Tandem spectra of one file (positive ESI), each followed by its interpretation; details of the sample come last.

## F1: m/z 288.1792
288.181	999	C14H26NO5+ precursor
116.071	833	C5H10NO2+
86.060	405	C4H8NO+
227.058	377
209.046	179
136.062	172
184.132	119	C10H18NO2+
125.095	117	C8H13O+
100.075	110	C5H10NO+
117.073	109
173.136	96
146.078	92
98.060	91	C5H8NO+
130.065	90	C9H8N+
157.077	85
96.086	81
132.070	81
138.127	80	C9H16N+
200.107	74	C13H14NO+
240.167	70
216.097	68
167.067	67
135.082	65
110.070	64
167.140	62
197.068	60
244.096	59
107.086	58	C8H11+
Interpretation: C14H26NO5+; most likely C14H25NO5 as [M+H]+. No structure assigned. Confidence 0.74. RT = 3.3 min

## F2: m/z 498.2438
128.107	999	C7H14NO+
223.107	460	C11H15N2O3+
120.081	437	C8H10N+
275.176	363	C16H23N2O2+
378.203	290
162.094	272
86.097	251	C5H12N+
230.141	205	C14H18N2O+•
233.165	202	C14H21N2O+
456.238	167
303.171	166	C17H23N2O3+
247.182	159
276.177	156
265.121	137	C18H17O2+
261.159	131	C15H21N2O2+
229.169	122	C15H21N2+
164.106	114	C10H14NO+
224.113	113
266.123	106	C10H20NO7+
144.080	105	C10H10N+
230.110	102	C18H14+•
98.096	99	C6H12N+
311.167	93
410.202	86
301.117	83
379.202	79
480.245	77
227.060	74
Interpretation: Ion formula probably C23H36N3O9+. Confidence 0.56. RT = 3.3 min

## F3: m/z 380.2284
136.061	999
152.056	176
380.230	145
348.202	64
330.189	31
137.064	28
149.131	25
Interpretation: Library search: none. No confident formula. RT = 3.4 min

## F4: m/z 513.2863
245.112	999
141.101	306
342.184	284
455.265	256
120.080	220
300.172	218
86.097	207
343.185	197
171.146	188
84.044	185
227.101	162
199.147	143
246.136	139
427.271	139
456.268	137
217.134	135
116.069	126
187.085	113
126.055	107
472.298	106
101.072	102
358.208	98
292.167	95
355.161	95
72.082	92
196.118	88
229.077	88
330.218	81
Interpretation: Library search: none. No confident formula. Small ions: 120.080 C8H10N+, 86.097 C5H12N+, 84.044 C4H6NO+. Possible markers: 120.080 (phenylalanine immonium), 86.097 (leucine or isoleucine immonium), 84.044 (glutamate or glutamine fragment). RT = 3.4 min

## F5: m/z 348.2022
136.061	999	C5H6N5+
348.203	242	C17H26N5O3+ precursor
330.191	117	C17H24N5O2+
137.065	72
286.166	20
Interpretation: C17H26N5O3+; most likely C17H25N5O3 as [M+H]+. No structure assigned. Confidence 0.79. RT = 3.4 min.
Chance of each structure for C17H25N5O3 [M+H]+: O=C(O)CCCCCCCCCCC(=O)Nc1ncnc2nc[nH]c12 (in silico), p=16% | not listed, p=84%

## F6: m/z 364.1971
136.061	999	C5H6N5+
152.056	269	C5H6N5O+
364.197	212	C17H26N5O4+ precursor
346.187	120	C17H24N5O3+
137.065	37
153.061	32
135.030	27
348.201	27
347.188	26
150.077	24
137.046	23
316.118	22
Interpretation: C17H26N5O4+; most likely C17H25N5O4 as [M+H]+. No structure assigned. Confidence 0.72. RT = 3.5 min

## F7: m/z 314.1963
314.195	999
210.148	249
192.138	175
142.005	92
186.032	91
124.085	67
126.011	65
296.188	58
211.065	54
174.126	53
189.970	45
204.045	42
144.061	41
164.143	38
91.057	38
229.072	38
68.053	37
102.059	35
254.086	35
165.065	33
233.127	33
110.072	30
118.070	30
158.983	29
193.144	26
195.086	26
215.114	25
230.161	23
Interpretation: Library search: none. No confident formula. Small ions: 164.143 C11H18N+. RT = 3.6 min

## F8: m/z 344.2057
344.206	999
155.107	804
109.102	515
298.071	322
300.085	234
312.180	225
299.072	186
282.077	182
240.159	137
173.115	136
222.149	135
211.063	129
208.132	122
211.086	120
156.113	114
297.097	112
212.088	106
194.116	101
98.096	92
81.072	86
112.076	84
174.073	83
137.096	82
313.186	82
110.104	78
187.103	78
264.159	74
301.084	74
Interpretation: C17H30NO6+; most likely C17H29NO6 as [M+H]+. No structure assigned. RT = 3.6 min

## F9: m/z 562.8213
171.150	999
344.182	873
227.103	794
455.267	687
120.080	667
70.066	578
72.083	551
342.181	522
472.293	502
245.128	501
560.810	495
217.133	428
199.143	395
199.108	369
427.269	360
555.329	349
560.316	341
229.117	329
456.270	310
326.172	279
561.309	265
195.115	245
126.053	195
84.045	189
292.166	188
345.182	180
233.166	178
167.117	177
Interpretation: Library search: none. No confident formula. Small ions: 171.150 C9H19N2O+, 120.080 C8H10N+, 84.045 C4H6NO+, 70.066 C4H8N+. Possible markers: 120.080 (phenylalanine immonium), 84.045 (glutamate or glutamine fragment), 70.066 (proline immonium). RT = 3.6 min

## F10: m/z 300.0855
282.076	999	C16H12NO4+
283.079	143
284.091	112
198.092	104
254.085	63
300.087	51	C16H14NO5+ precursor
226.086	49	C14H12NO2+
136.062	47
228.102	42	C14H14NO2+
126.028	41
150.086	40
159.054	39
98.977	38
282.153	37
170.094	36
257.094	36
199.064	32
134.068	31
199.095	31
213.107	30
282.117	30
140.106	29
277.143	29
252.106	27
161.071	26
188.083	26
284.160	26
97.062	25
Interpretation: C16H14NO5+; most likely C16H13NO5 as [M+H]+. No structure assigned. This scan alone may not settle the call. Confidence 0.71. RT = 3.6 min

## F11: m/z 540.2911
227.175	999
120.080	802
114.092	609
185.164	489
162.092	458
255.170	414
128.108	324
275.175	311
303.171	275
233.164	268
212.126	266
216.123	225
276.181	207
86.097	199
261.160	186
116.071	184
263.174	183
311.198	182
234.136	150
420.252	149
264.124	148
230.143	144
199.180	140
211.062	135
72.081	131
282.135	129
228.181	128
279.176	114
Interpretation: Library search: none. No confident formula. Small ions: 120.080 C8H10N+, 116.071 C5H10NO2+, 114.092 C6H12NO+, 72.081 C4H10N+. Possible markers: 120.080 (phenylalanine immonium). RT = 3.7 min

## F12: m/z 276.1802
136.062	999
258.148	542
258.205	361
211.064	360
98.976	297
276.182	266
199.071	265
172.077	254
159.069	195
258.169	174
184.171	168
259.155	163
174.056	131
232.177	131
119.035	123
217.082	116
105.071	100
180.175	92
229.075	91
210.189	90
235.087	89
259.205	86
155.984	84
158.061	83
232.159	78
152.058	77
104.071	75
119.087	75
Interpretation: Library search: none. No confident formula. Precursor loses H2O to 258.169. Small ions: 104.071 C4H10NO2+. RT = 3.7 min

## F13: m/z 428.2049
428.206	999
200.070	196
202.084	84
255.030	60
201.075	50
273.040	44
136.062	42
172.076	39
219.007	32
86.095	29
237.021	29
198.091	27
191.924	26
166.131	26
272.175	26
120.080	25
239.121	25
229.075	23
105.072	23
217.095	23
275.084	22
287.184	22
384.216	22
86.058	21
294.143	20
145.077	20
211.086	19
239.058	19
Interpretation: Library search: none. No confident formula. Precursor loses CO2 to 384.216. Small ions: 120.080 C8H10N+. RT = 3.7 min

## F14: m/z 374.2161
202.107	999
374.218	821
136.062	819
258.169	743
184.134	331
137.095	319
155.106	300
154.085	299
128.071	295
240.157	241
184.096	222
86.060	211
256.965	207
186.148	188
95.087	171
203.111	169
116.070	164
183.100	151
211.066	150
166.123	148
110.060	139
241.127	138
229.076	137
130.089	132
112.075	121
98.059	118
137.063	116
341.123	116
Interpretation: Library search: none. No confident formula. Small ions: 166.123 C10H16NO+, 128.071 C6H10NO2+, 116.070 C5H10NO2+, 110.060 C6H8NO+, 86.060 C4H8NO+. RT = 3.7 min

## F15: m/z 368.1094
368.112	999	C18H19NNaO6+ precursor
350.097	723	C18H17NNaO5+
136.060	251	C4H10NO4+
195.101	246	C11H15O3+
210.080	227
211.066	179
137.045	164	C4H9O5+
351.103	148
124.085	120
178.074	110
197.073	97
322.061	92
236.097	86
338.148	84
333.162	80
366.087	80
125.100	79
194.079	79	C8H13NNaO3+
220.067	79
263.091	79	C14H15O5+
350.208	78
137.061	76
162.055	76	C9H8NO2+
214.085	74	C13H12NO2+
352.105	74
301.225	73
106.073	70
227.209	69
Interpretation: Ion formula probably C18H19NNaO6+. Confidence 0.54. RT = 3.7 min

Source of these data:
Species: Pseudomonas aeruginosa
Acquired on: impact
Porcine gastric mucin % w/v: 0.5
Strain: PAO1
Setting: static 24-well plate, 37 C
Medium: Soothill artificial sputum medium
Time: 72 h
Dataset: Artificial Sputum Medium Formulation Impacts Psuedomonas aeruginosa Chemotype
